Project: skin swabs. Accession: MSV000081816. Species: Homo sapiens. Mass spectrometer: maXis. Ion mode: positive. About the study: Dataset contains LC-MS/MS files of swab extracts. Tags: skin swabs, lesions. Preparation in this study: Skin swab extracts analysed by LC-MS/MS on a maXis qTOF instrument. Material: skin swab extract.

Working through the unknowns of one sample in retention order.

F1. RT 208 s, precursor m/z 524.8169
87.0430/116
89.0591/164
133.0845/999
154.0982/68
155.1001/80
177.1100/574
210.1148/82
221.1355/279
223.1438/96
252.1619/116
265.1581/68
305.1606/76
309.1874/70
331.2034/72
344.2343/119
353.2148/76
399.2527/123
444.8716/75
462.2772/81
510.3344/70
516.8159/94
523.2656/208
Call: Low-mass fragments fit 89.0591 C4H9O2+, 87.0430 C4H7O2+.

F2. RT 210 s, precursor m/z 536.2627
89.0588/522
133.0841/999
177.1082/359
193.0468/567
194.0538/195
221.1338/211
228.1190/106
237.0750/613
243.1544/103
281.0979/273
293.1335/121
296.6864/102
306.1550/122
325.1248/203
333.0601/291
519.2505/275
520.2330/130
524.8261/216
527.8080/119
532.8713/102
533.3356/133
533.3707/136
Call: Best ion formula, uncertain: C24H42NO12+. This scan alone may not settle the call.

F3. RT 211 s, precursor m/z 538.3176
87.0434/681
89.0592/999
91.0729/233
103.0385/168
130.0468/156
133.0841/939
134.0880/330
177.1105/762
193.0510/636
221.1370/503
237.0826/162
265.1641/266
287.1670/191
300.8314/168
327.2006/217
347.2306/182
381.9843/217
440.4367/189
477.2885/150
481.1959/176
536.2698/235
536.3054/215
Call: Low-mass fragments fit 103.0385 C4H7O3+, 89.0592 C4H9O2+, 87.0434 C4H7O2+.

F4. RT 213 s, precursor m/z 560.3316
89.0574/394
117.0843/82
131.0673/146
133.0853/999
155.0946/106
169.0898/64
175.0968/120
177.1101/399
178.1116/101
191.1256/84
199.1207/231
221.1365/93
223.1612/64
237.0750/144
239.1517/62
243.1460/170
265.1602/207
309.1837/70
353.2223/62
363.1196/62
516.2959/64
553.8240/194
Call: Best ion formula, uncertain: C24H50NO13+. This scan alone may not settle the call. (p = 0.75).
Peaks:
- 133.0853 C6H13O3+
- 175.0968 C8H15O4+
- 177.1101 C8H17O4+
- 191.1256 C9H19O4+
- 221.1365 C10H21O5+
- 237.0750 C12H13O5+
- 265.1602 C19H21O+
- 516.2959 C22H46NO12+

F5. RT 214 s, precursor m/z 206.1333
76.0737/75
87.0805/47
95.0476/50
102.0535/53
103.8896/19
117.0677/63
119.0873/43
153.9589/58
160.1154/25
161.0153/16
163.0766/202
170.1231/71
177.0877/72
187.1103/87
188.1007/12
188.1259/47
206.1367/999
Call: No confident match or formula.

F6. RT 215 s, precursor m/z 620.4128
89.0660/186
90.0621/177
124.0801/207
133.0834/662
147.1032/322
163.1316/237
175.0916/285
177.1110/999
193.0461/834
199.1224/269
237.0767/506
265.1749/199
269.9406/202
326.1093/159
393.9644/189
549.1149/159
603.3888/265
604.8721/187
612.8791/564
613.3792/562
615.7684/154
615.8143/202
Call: Mass differences fit NH3 to 603.3888. Low-mass fragments fit 163.1316 C8H19O3+.

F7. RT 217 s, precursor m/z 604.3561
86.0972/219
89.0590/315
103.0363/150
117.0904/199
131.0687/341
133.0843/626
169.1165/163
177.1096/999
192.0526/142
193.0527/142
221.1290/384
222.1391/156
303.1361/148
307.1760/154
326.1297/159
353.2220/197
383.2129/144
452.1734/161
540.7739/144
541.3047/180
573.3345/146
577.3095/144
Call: Low-mass fragments fit 89.0590 C4H9O2+, 86.0972 C5H12N+.

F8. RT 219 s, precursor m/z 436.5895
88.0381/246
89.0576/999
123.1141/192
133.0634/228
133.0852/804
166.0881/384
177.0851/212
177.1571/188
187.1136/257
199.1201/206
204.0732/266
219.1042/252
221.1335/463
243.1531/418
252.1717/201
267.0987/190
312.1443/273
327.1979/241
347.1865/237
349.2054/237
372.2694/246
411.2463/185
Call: Low-mass fragments fit 88.0381 C3H6NO2+.

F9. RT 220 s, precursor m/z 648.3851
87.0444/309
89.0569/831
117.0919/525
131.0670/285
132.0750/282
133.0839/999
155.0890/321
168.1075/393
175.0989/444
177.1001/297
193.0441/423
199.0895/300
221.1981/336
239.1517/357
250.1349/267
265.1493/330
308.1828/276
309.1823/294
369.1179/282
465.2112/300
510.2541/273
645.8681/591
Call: Low-mass fragments fit 87.0444 C4H7O2+.

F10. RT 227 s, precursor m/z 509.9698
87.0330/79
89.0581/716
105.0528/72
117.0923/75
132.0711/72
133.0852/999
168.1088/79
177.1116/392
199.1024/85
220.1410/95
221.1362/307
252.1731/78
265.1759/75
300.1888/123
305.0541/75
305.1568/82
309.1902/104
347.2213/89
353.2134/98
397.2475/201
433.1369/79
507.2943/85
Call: Low-mass fragments fit 105.0528 C4H9O3+, 89.0581 C4H9O2+.

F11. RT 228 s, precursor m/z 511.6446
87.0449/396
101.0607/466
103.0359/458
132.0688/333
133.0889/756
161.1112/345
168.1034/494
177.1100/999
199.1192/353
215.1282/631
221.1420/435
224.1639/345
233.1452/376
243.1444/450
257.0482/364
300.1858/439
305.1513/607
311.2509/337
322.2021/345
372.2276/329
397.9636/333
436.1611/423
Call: Low-mass fragments fit 87.0449 C4H7O2+.

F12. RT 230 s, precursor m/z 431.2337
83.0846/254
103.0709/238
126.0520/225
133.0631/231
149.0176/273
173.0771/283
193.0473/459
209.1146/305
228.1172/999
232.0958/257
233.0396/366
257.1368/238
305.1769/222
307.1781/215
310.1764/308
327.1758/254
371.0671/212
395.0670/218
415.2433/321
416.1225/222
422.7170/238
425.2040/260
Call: Low-mass fragments fit 83.0846 C6H11+.

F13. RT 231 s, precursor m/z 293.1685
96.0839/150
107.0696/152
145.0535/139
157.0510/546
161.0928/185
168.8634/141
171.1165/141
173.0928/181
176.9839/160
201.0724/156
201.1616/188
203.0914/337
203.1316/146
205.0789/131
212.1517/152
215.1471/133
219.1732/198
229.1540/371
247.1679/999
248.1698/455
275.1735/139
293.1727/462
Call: Mass differences fit CH2O2 + H2O to 229.1540. Low-mass fragments fit 107.0696 C4H11O3+.

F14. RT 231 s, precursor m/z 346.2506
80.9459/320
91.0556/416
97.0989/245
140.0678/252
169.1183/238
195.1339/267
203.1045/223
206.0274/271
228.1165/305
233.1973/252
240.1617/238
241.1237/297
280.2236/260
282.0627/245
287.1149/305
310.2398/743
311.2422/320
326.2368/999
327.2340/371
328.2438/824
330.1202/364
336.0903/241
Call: Best ion formula, uncertain: C18H34NO5+. What was isolated is the M+2 isotope of that ion.

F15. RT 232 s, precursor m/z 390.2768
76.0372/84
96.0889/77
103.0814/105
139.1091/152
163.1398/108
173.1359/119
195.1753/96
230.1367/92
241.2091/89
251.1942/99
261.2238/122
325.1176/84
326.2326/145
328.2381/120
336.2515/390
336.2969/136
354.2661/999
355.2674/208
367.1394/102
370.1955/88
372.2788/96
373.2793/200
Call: Ranked ion formulas (unconfirmed): C20H41NO4P+ (52% of fragment height).
